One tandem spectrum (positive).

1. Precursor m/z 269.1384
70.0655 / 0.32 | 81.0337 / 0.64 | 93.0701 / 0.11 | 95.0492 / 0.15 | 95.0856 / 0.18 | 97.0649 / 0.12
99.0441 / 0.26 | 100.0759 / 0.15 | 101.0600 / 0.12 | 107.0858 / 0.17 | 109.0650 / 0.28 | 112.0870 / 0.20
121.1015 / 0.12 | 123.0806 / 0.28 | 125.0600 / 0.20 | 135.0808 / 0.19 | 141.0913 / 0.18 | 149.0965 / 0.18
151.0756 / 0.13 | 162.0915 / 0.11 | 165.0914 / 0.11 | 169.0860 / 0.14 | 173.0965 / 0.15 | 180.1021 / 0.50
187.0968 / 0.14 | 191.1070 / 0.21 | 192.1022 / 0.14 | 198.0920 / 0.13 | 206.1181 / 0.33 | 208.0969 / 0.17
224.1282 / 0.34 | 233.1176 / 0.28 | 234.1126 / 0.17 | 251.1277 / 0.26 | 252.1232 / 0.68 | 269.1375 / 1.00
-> Precursor loses H2O to 251.1277, 2 H2O to 233.1176, C6H10O4 to 123.0806, C6H10O5 to 107.0858. Fragments with one fitting formula: 165.0914 C10H13O2+, 149.0965 C10H13O+, 141.0913 C8H13O2+, 135.0808 C9H11O+, 125.0600 C7H9O2+, 123.0806 C8H11O+, 121.1015 C9H13+, 112.0870 C5H10N3+, 109.0650 C7H9O+, 107.0858 C8H11+, 101.0600 C5H9O2+, 100.0759 C5H10NO+, 99.0441 C5H7O2+, 97.0649 C6H9O+, 95.0856 C7H11+, 95.0492 C6H7O+, 93.0701 C7H9+, 81.0337 C5H5O+, 70.0655 C4H8N+. Commonly read as 70.0655 (proline immonium), though other structures fit. RT 2.5 min.

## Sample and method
Organism: Homo sapiens
Acquired on: Q Exactive
Study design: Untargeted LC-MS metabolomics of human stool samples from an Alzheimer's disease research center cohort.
Material: stool
Study: U19 Stanford ADRC Samples
Repository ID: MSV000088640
